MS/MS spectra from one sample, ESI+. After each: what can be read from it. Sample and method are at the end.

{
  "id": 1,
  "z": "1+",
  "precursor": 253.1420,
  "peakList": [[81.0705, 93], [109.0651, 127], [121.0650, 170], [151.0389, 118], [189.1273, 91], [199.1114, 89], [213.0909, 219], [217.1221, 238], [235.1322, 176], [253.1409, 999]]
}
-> Mass differences fit H2O to 235.1322, 2 H2O to 217.1221, 3 H2O to 199.1114, CH2O2 + H2O to 189.1273. By mass alone: 121.0650 C8H9O+, 109.0651 C7H9O+, 81.0705 C6H9+. RT 154 s.

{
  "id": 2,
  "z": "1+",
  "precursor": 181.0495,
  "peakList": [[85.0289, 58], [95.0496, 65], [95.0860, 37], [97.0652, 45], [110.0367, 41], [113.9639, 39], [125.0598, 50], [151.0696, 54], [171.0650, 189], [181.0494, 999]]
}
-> Tentatively Syringic acid, COc1cc(C(=O)O)cc(OC)c1O (C9H10O5, [M+H-H2O]+). RT 154 s.

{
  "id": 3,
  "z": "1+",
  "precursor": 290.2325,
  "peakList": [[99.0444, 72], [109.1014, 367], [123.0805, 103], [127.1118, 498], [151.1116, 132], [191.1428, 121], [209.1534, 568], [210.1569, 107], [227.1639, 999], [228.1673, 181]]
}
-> Likely formula C15H28O4 ([M+NH4]+, ion C15H32NO4+). RT 154 s.
Assigned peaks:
- 99.0444 = C5H7O2+ loss of C10H25NO2
- 109.1014 = C8H13+ loss of C7H19NO4
- 123.0805 = C8H11O+ loss of C7H21NO3
- 127.1118 = C8H15O+ loss of C7H17NO3
- 151.1116 = C10H15O+ loss of C5H17NO3
- 191.1428 = C13H19O+ loss of C2H13NO3
- 209.1534 = C13H21O2+ loss of C2H11NO2
- 227.1639 = C13H23O3+ loss of C2H9NO

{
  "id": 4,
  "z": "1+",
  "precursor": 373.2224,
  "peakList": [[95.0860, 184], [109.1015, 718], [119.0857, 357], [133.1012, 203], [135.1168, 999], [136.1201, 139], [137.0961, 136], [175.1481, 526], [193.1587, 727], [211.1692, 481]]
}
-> Likely formula C19H32O7 ([M+H]+, ion C19H33O7+). Likely class: Fatty Acyls. RT 157 s.
Candidates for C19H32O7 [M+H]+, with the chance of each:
- CC1=CC(=O)CC(C)(C)C1CCC(C)OC1OC(CO)C(O)C(O)C1O 0.12
- not listed 0.88
Assigned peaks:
- 95.0860 = C7H11+
- 109.1015 = C8H13+
- 119.0857 = C9H11+
- 133.1012 = C10H13+
- 135.1168 = C10H15+
- 137.0961 = C9H13O+
- 175.1481 = C13H19+ loss of C6H14O7
- 193.1587 = C13H21O+ loss of C6H12O6
- 211.1692 = C13H23O2+ loss of C6H10O5

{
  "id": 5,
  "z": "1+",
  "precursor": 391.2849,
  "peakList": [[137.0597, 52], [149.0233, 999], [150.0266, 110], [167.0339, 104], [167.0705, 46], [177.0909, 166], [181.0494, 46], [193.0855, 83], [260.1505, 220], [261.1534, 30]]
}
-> Likely formula C24H38O4 ([M+H]+, ion C24H39O4+). RT 157 s.
Candidates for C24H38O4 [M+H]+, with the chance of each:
- Dioctyl Phthalate, CCCCCCCCOC(=O)c1ccccc1C(=O)OCCCCCCCC 0.05
- CC(C)=CCCC(C)=CCCC(C)=CCCC(C)=CCOC(=O)CCC(=O)O 0.04
- bis[(2E)-3,7-dimethylocta-2,6-dienyl] butanedioate, CC(C)=CCCC(C)=CCOC(=O)CCC(=O)OCC=C(C)CCC=C(C)C 0.03
- not listed 0.88
Assigned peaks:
- 137.0597 = C8H9O2+
- 149.0233 = C8H5O3+
- 167.0339 = C8H7O4+
- 167.0705 = C9H11O3+
- 177.0909 = C11H13O2+
- 181.0494 = C9H9O4+
- 193.0855 = C11H13O3+ loss of C13H26O

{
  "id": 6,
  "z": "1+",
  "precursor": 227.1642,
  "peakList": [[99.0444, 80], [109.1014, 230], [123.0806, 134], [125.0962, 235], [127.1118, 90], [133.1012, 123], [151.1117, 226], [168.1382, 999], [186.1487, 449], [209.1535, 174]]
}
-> Likely formula C13H22O3 ([M+H]+, ion C13H23O3+). Much of the strong signal is not assigned to this ion. RT 159 s.

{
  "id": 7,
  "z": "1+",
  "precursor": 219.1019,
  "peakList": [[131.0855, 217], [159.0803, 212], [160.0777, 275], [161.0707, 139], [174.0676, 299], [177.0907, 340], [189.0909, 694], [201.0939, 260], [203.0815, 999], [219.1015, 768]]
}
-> Ion formula C13H15O3+; adduct and structure open. RT 162 s.
Assigned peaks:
- 131.0855 = C10H11+ loss of C3H4O3
- 159.0803 = C11H11O+ loss of C2H4O2
- 174.0676 = C11H10O2+•
- 177.0907 = C11H13O2+ loss of C2H2O
- 189.0909 = C12H13O2+ loss of CH2O
- 219.1015 = C13H15O3+ (precursor)

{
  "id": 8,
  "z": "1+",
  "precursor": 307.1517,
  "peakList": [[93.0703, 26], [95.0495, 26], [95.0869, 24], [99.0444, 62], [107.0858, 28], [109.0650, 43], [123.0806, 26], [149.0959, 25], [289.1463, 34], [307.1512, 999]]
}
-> Likely formula C15H24O5 ([M+Na]+, ion C15H24NaO5+). RT 162 s.
Assigned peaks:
- 93.0703 = C7H9+
- 95.0495 = C6H7O+
- 99.0444 = C5H7O2+
- 107.0858 = C8H11+
- 109.0650 = C7H9O+ loss of C8H15NaO4
- 123.0806 = C8H11O+ loss of C7H13NaO4
- 149.0959 = C10H13O+ loss of C5H11NaO4
- 307.1512 = C15H24NaO5+ (precursor)

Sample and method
Study organism: Bike
Acquired on: Q Exactive
Study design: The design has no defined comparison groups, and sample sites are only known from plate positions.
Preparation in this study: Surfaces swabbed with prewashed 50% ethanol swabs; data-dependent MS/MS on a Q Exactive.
Sample: setting: bike and helmet surfaces; extract: 50% ethanol swab; material: swab of bike, helmet or lock surface
Study: Wide MS Course Human Habitat Group 1
MassIVE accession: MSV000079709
